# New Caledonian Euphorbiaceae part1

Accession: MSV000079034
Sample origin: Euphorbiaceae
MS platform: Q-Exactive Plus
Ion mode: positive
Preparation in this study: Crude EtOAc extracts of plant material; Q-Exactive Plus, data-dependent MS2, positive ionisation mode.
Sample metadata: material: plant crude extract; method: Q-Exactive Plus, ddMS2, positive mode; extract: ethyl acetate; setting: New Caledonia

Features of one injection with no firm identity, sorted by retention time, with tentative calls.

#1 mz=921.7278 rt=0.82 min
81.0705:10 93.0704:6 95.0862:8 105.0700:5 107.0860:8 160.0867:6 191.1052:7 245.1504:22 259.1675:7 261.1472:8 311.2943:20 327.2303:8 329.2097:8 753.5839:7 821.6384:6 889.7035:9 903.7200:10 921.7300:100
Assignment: By mass alone: 160.0867 C9H10N3+, 107.0860 C8H11+, 105.0700 C8H9+, 95.0862 C7H11+, 93.0704 C7H9+, 81.0705 C6H9+. Formula: undetermined. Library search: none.

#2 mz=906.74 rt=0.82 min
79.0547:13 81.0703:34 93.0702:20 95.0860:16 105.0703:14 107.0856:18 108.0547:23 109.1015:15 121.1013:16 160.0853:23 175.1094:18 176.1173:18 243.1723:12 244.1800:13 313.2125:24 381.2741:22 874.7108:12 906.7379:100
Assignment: By mass alone: 109.1015 C8H13+, 107.0856 C8H11+, 105.0703 C8H9+, 95.0860 C7H11+, 93.0702 C7H9+, 81.0703 C6H9+, 79.0547 C6H7+. Formula: undetermined. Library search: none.

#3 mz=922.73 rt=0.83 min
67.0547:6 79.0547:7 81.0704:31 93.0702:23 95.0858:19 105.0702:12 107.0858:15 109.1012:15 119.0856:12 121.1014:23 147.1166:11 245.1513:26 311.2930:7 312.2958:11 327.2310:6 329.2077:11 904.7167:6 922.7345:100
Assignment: By mass alone: 119.0856 C9H11+, 109.1012 C8H13+, 107.0858 C8H11+, 105.0702 C8H9+, 95.0858 C7H11+, 93.0702 C7H9+, 81.0704 C6H9+, 79.0547 C6H7+, 67.0547 C5H7+. Formula: undetermined. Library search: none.

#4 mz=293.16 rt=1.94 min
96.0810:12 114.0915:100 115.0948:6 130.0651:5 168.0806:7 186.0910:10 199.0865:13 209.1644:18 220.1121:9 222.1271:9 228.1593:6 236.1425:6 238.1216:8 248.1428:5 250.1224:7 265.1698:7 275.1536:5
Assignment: By mass alone: 114.0915 C6H12NO+, 96.0810 C6H10N+. Formula: undetermined. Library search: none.

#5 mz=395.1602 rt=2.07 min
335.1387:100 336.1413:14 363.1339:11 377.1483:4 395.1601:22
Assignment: Formula: undetermined. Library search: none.

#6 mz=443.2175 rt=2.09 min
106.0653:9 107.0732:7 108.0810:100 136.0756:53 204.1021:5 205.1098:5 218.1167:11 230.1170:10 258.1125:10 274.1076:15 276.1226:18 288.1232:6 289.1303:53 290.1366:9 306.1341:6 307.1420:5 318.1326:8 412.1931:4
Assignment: By mass alone: 108.0810 C7H10N+, 106.0653 C7H8N+. Formula: undetermined. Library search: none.

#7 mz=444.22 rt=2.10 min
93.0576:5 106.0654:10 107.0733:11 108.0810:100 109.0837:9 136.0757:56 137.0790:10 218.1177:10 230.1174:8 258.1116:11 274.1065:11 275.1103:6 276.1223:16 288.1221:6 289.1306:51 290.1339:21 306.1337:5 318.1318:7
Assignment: By mass alone: 136.0757 C8H10NO+, 108.0810 C7H10N+, 106.0654 C7H8N+. Often a marker: 136.0757 (tyrosine immonium); isomers are possible. Formula: undetermined. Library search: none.

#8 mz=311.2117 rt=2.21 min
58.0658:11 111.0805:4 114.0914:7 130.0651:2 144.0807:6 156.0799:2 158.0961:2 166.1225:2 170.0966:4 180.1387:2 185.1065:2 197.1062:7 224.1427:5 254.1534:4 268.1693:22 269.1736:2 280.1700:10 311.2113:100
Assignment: By mass alone: 170.0966 C12H12N+, 158.0961 C11H12N+, 144.0807 C10H10N+, 130.0651 C9H8N+, 114.0914 C6H12NO+, 111.0805 C7H11O+, 58.0658 C3H8N+. Formula: undetermined. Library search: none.

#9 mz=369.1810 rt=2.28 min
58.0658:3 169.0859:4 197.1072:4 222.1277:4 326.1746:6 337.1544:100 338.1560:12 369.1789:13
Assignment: Formula: undetermined. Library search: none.

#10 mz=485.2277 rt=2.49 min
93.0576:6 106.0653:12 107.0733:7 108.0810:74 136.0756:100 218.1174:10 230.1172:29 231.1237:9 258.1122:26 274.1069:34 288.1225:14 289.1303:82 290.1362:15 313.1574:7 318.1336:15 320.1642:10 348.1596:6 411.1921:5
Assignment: By mass alone: 108.0810 C7H10N+, 106.0653 C7H8N+. Formula: undetermined. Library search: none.

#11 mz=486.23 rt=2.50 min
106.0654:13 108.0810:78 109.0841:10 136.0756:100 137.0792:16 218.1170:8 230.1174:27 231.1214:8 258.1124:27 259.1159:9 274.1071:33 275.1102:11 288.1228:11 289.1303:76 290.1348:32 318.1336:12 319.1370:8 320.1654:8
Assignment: By mass alone: 136.0756 C8H10NO+, 108.0810 C7H10N+, 106.0654 C7H8N+. Often a marker: 136.0756 (tyrosine immonium); isomers are possible. Formula: undetermined. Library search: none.

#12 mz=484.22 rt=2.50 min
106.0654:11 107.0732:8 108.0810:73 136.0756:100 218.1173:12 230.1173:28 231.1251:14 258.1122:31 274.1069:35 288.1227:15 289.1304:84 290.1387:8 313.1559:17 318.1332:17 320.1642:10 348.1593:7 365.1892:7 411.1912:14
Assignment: By mass alone: 136.0756 C8H10NO+, 108.0810 C7H10N+, 106.0654 C7H8N+. Often a marker: 136.0756 (tyrosine immonium); isomers are possible. Formula: undetermined. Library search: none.

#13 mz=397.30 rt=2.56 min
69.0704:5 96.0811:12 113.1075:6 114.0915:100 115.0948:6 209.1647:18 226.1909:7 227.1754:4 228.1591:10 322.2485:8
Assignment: By mass alone: 114.0915 C6H12NO+, 113.1075 C6H13N2+, 96.0811 C6H10N+. Formula: undetermined. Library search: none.

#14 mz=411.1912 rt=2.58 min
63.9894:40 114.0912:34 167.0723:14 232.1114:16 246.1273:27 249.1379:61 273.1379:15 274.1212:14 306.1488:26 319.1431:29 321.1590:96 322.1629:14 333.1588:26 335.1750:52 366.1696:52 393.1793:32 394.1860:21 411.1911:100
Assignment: Formula: undetermined. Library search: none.

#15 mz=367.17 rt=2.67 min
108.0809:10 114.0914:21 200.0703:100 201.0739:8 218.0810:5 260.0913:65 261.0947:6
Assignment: By mass alone: 114.0914 C6H12NO+, 108.0809 C7H10N+. Formula: undetermined. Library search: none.

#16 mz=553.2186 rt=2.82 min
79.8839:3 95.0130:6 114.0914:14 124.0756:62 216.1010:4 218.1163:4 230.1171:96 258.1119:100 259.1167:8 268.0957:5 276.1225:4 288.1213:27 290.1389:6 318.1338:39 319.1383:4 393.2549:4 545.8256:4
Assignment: By mass alone: 124.0756 C7H10NO+, 114.0914 C6H12NO+, 95.0130 C5H3O2+. Formula: undetermined. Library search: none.

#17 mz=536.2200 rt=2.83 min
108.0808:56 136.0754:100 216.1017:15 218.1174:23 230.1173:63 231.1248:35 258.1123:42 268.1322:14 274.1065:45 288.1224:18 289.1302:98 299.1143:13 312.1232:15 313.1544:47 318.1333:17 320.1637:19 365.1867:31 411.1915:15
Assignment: By mass alone: 108.0808 C7H10N+. Formula: undetermined. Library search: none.

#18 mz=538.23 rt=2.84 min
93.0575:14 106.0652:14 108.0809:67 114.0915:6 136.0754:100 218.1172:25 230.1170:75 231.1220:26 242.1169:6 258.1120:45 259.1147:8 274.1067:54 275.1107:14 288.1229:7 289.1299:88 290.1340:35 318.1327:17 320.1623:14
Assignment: By mass alone: 114.0915 C6H12NO+, 108.0809 C7H10N+, 106.0652 C7H8N+. Formula: undetermined. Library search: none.

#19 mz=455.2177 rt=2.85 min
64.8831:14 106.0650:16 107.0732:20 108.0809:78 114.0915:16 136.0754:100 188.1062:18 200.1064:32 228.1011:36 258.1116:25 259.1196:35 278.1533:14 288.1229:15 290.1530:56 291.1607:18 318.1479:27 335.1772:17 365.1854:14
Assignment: By mass alone: 114.0915 C6H12NO+, 108.0809 C7H10N+, 106.0650 C7H8N+. Formula: undetermined. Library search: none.

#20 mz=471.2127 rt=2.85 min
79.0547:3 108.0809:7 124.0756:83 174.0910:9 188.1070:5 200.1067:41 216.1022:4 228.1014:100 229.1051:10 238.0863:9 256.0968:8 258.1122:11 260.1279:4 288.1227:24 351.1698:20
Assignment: By mass alone: 124.0756 C7H10NO+, 108.0809 C7H10N+. Formula: undetermined. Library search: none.

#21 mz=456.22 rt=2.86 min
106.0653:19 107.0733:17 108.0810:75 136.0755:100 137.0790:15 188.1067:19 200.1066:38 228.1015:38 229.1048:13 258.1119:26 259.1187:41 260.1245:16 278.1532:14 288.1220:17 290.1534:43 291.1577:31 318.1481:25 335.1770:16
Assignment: By mass alone: 108.0810 C7H10N+, 106.0653 C7H8N+. Formula: undetermined. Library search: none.

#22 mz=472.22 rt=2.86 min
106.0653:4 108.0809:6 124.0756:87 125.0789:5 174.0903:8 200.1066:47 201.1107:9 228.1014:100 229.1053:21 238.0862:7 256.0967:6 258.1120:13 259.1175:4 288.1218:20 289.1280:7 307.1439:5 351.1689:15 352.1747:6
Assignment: By mass alone: 124.0756 C7H10NO+, 108.0809 C7H10N+. Formula: undetermined. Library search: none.

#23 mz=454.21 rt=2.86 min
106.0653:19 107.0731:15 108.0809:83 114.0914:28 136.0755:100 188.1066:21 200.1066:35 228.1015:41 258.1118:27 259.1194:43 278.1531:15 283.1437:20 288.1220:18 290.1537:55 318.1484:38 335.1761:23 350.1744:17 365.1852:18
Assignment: By mass alone: 114.0914 C6H12NO+, 108.0809 C7H10N+, 106.0653 C7H8N+. Formula: undetermined. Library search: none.

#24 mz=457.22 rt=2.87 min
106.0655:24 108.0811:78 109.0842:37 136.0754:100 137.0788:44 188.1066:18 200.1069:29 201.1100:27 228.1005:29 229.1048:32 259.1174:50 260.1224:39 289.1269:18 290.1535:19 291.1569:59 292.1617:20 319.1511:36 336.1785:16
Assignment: By mass alone: 108.0811 C7H10N+, 106.0655 C7H8N+. Formula: undetermined. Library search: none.

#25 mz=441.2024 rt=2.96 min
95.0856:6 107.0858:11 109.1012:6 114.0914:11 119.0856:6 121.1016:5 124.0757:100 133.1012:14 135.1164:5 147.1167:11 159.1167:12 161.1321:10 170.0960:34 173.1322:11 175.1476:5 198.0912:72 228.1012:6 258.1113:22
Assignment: By mass alone: 170.0960 C12H12N+, 124.0757 C7H10NO+, 119.0856 C9H11+, 114.0914 C6H12NO+, 109.1012 C8H13+, 107.0858 C8H11+, 95.0856 C7H11+. Formula: undetermined. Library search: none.
